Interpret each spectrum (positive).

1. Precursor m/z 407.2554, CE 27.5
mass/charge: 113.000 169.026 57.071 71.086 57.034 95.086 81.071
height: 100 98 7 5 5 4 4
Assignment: Ion C20H40O6P+, likely [M+H]+ of C20H39O6P; structure open. Class: Glycerophospholipids.
Chance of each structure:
CCCCCCCCCCCCCCCC(=O)OCC1COP(=O)(OC)O1 as [M+H]+ (in silico) (0.16)
CCCCCCCCCCCCCCCC(=O)OCC(O)COP(=O)(O)OC as [M+H-H2O]+ (0.09)
something else (0.75)
Peaks:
57.034 C3H5O+
57.071 C4H9+
71.086 C5H11+
113.000 CH6O4P+
169.026 C4H10O5P+

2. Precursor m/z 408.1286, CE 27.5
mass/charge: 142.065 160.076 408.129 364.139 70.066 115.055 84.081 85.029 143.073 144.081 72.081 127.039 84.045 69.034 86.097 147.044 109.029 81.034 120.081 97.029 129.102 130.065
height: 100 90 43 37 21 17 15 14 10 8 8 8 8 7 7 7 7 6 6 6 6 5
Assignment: Ion C19H22NO9+, likely [M+H]+ of C19H21NO9; structure open.
Chance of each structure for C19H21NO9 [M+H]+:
O=C(O)CC(=O)OCC1OC(OCc2cnc3ccccc3c2)C(O)C(O)C1O (in silico) (0.06)
O=C(O)CC(=O)OCC1OC(OCc2ccc3cccnc3c2)C(O)C(O)C1O (in silico) (0.04)
something else (0.90)
Peaks:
69.034 C4H5O+
70.066 C4H8N+
72.081 C4H10N+
81.034 C5H5O+
84.045 C4H6NO+
84.081 C5H10N+
85.029 C4H5O2+
86.097 C5H12N+
97.029 C5H5O2+
109.029 C6H5O2+
115.055 C9H7+
120.081 C8H10N+
127.039 C6H7O3+
130.065 C9H8N+
142.065 C10H8N+
144.081 C10H10N+
147.044 C9H7O2+
160.076 C10H10NO+
364.139 C18H22NO7+ loss of CO2
408.129 C19H22NO9+ precursor

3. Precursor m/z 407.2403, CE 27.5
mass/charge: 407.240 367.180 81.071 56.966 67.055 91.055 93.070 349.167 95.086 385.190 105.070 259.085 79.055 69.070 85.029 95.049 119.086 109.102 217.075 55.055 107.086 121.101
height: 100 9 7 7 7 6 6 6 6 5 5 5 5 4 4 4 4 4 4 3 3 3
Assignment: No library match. No confident formula. By mass alone: 121.101 C9H13+, 119.086 C9H11+, 109.102 C8H13+, 107.086 C8H11+, 105.070 C8H9+, 95.086 C7H11+, 95.049 C6H7O+, 93.070 C7H9+, 91.055 C7H7+, 85.029 C4H5O2+, 69.070 C5H9+.

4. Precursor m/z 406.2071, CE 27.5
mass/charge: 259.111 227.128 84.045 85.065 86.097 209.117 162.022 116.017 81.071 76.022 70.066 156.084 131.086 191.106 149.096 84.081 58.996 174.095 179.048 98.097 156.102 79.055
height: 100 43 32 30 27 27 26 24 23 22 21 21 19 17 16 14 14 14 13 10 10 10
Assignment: Ion formula C18H32NO9+; adduct and structure open.
Peaks:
79.055 C6H7+
81.071 C6H9+
85.065 C5H9O+
131.086 C10H11+
149.096 C10H13O+
156.102 C8H14NO2+
179.048 C13H7O+
191.106 C12H15O2+
209.117 C12H17O3+ loss of C6H15NO6
227.128 C12H19O4+ loss of C6H13NO5

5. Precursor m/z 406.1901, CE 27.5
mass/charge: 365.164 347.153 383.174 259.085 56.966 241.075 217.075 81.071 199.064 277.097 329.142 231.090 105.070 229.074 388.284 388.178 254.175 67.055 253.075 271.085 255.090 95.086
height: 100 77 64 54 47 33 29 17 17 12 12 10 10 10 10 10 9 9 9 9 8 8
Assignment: Reads as metal adduct ion.

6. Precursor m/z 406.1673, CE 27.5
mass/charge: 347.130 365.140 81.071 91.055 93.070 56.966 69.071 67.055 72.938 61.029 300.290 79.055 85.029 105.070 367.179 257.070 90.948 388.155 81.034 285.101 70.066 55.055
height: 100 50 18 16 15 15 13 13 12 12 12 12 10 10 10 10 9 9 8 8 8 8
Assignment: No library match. No confident formula. By mass alone: 105.070 C8H9+, 93.070 C7H9+, 91.055 C7H7+, 85.029 C4H5O2+, 81.034 C5H5O+.

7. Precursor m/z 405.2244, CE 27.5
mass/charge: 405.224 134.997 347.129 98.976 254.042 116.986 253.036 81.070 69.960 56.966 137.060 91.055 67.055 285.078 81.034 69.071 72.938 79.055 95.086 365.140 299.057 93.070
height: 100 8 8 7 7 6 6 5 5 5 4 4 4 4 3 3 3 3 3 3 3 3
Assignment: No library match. No confident formula. By mass alone: 95.086 C7H11+, 93.070 C7H9+, 91.055 C7H7+, 81.034 C5H5O+.

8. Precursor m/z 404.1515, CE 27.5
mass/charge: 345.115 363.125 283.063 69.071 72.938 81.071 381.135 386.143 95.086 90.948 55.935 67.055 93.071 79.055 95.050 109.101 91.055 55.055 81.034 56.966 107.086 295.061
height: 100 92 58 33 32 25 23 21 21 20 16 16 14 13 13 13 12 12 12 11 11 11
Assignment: Ion formula probably C22H19FN5O2+.
Peaks:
55.055 C4H7+
67.055 C5H7+
69.071 C5H9+
81.071 C6H9+
95.086 C7H11+
109.101 C8H13+
283.063 C14H8FN4O2+ loss of C8H11N
345.115 C20H14FN4O+ loss of C2H5NO
363.125 C20H16FN4O2+ loss of C2H3N
386.143 C22H17FN5O+ loss of H2O

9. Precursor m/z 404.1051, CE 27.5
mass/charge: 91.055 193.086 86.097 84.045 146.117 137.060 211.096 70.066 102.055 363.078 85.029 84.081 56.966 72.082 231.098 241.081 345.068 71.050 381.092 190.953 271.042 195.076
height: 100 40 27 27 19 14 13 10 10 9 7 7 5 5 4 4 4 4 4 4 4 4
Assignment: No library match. No confident formula. By mass alone: 146.117 C7H16NO2+, 102.055 C4H8NO2+, 91.055 C7H7+, 86.097 C5H12N+, 85.029 C4H5O2+, 84.081 C5H10N+, 84.045 C4H6NO+.

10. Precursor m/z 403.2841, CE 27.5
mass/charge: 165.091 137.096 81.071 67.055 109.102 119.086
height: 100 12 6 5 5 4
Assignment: Ion C25H39O4+, likely [M+H]+ of C25H38O4; structure open.
Peaks:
67.055 C5H7+
81.071 C6H9+
109.102 C8H13+
137.096 C9H13O+
165.091 C10H13O2+

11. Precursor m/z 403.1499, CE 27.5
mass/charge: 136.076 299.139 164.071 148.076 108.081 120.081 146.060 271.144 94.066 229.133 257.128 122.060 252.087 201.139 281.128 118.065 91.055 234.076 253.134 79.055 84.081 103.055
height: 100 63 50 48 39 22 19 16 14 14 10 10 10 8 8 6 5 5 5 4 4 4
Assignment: Ion formula probably C20H23N2O7+.
Peaks:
79.055 C6H7+
91.055 C7H7+
94.066 C6H8N+
108.081 C7H10N+
118.065 C8H8N+
120.081 C8H10N+
122.060 C7H8NO+
136.076 C8H10NO+
146.060 C9H8NO+
148.076 C9H10NO+
164.071 C9H10NO2+
201.139 C13H17N2+
229.133 C14H17N2O+ loss of C6H6O6
234.076 C12H12NO4+ loss of C8H11NO3
252.087 C12H14NO5+ loss of C8H9NO2
253.134 C16H17N2O+ loss of C4H6O6
257.128 C15H17N2O2+ loss of C5H6O5
271.144 C16H19N2O2+ loss of C4H4O5
281.128 C17H17N2O2+ loss of C3H6O5
299.139 C17H19N2O3+ loss of C3H4O4

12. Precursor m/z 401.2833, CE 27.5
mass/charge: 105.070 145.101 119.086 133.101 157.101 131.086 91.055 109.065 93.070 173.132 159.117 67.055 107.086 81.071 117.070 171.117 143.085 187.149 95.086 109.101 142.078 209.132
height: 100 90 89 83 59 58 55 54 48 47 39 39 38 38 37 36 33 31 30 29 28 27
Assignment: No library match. Tentative formulas, best first: C29H37O+ (91% of fragment height). If C29H37O+: fragment formulas: 209.132 C16H17+, 187.149 C14H19+, 173.132 C13H17+, 171.117 C13H15+, 159.117 C12H15+, 157.101 C12H13+, 145.101 C11H13+, 143.085 C11H11+, 133.101 C10H13+, 131.086 C10H11+, 119.086 C9H11+, 117.070 C9H9+, 109.101 C8H13+, 109.065 C7H9O+, 107.086 C8H11+, 105.070 C8H9+, 95.086 C7H11+, 93.070 C7H9+, 91.055 C7H7+, 81.071 C6H9+, 67.055 C5H7+.

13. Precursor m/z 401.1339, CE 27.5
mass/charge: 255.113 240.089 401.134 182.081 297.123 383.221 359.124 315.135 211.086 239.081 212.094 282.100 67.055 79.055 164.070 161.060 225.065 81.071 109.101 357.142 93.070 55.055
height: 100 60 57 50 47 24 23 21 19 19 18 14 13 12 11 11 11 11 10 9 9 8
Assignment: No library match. No confident formula. Precursor loses C2H2O to 359.124, C3H2O3 to 315.135, C6H10O5 to 239.081. By mass alone: 109.101 C8H13+, 93.070 C7H9+, 79.055 C6H7+.

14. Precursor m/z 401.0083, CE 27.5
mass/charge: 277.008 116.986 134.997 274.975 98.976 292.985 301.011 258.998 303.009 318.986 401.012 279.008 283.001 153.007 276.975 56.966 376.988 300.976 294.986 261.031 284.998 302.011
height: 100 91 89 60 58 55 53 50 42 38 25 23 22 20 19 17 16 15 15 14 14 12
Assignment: Likely calcium adduct ion: CaC13H15NO9S+.

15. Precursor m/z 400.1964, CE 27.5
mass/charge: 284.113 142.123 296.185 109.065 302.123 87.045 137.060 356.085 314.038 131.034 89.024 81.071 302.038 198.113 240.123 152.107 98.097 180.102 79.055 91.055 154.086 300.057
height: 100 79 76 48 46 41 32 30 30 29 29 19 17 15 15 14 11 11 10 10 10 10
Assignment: Ion formula probably C19H30NO8+.
Peaks:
79.055 C6H7+
81.071 C6H9+
87.045 C4H7O2+
89.024 C3H5O3+
91.055 C7H7+
98.097 C6H12N+
109.065 C7H9O+
131.034 C5H7O4+
137.060 C8H9O2+
142.123 C8H16NO+
152.107 C9H14NO+
154.086 C8H12NO2+
180.102 C10H14NO2+
198.113 C10H16NO3+
240.123 C12H18NO4+ loss of C7H12O4
284.113 C13H18NO6+ loss of C6H12O2
296.185 C16H26NO4+ loss of C3H4O4
302.123 C13H20NO7+ loss of C6H10O

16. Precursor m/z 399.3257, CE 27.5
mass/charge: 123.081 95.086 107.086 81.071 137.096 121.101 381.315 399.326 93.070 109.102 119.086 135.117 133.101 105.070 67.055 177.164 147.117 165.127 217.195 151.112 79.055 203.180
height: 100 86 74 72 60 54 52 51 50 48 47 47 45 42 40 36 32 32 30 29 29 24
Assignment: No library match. No confident formula. Precursor loses H2O to 381.315. By mass alone: 165.127 C11H17O+, 151.112 C10H15O+, 147.117 C11H15+, 137.096 C9H13O+, 135.117 C10H15+, 133.101 C10H13+, 123.081 C8H11O+, 121.101 C9H13+, 119.086 C9H11+, 109.102 C8H13+, 107.086 C8H11+, 105.070 C8H9+, 95.086 C7H11+.

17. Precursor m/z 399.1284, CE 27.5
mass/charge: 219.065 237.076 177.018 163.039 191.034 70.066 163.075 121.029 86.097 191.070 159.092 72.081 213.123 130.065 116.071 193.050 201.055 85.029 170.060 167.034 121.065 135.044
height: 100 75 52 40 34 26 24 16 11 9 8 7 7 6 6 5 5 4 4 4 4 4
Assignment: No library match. No confident formula. Precursor loses C6H10O5 to 237.076, C6H12O6 to 219.065. By mass alone: 159.092 C10H11N2+, 130.065 C9H8N+, 116.071 C5H10NO2+, 86.097 C5H12N+.

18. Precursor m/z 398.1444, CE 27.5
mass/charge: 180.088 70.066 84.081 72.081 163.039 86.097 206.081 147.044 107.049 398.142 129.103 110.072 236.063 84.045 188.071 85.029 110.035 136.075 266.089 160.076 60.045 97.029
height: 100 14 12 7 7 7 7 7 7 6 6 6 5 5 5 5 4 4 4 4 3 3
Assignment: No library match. Tentative formulas, best first: C18H23F2N3O3P+ (81% of fragment height). The first would be C18H22F2N3O3P as [M+H]+. If C18H23F2N3O3P+: main product ions: 86.097 C5H12N+, 84.081 C5H10N+, 72.081 C4H10N+, 70.066 C4H8N+.

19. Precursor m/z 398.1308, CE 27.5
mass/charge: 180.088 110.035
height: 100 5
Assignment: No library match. No confident formula.

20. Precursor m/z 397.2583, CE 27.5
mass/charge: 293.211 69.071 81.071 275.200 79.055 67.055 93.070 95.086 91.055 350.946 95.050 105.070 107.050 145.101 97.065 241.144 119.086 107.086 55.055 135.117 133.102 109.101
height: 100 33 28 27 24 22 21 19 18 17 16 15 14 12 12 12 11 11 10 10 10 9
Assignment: Ion formula probably C22H37O6+.
Peaks:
55.055 C4H7+
67.055 C5H7+
69.071 C5H9+
79.055 C6H7+
81.071 C6H9+
91.055 C7H7+
93.070 C7H9+
95.050 C6H7O+
95.086 C7H11+
97.065 C6H9O+
105.070 C8H9+
107.050 C7H7O+
107.086 C8H11+
109.101 C8H13+
119.086 C9H11+
133.102 C10H13+
135.117 C10H15+
145.101 C11H13+
241.144 C13H21O4+ loss of C9H16O2
275.200 C18H27O2+ loss of C4H10O4
293.211 C18H29O3+ loss of C4H8O3

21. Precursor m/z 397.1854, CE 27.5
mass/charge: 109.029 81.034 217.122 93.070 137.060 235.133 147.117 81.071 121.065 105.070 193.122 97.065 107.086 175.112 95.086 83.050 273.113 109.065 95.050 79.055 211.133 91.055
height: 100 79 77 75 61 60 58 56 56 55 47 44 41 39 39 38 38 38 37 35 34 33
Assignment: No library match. No confident formula. Precursor loses C6H10O5 to 235.133, C6H12O6 to 217.122. By mass alone: 147.117 C11H15+, 121.065 C8H9O+, 109.065 C7H9O+, 109.029 C6H5O2+, 107.086 C8H11+, 105.070 C8H9+, 97.065 C6H9O+, 95.086 C7H11+, 95.050 C6H7O+, 93.070 C7H9+, 91.055 C7H7+, 79.055 C6H7+.

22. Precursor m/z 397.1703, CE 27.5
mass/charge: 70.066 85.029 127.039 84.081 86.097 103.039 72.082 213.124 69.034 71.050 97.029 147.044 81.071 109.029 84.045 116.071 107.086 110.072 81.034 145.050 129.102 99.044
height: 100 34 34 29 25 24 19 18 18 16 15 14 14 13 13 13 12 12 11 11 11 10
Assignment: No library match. No confident formula. By mass alone: 145.050 C6H9O4+, 129.102 C6H13N2O+, 127.039 C6H7O3+, 116.071 C5H10NO2+, 110.072 C5H8N3+, 109.029 C6H5O2+, 107.086 C8H11+, 103.039 C4H7O3+, 99.044 C5H7O2+, 97.029 C5H5O2+, 86.097 C5H12N+, 85.029 C4H5O2+, 84.045 C4H6NO+.

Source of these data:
Source given for the study: Vachellia farnesiana
Acquired on: Q Exactive
Data set: Reference metabolome of Vachellia farnesiana, several tissues, redundant spectra removed
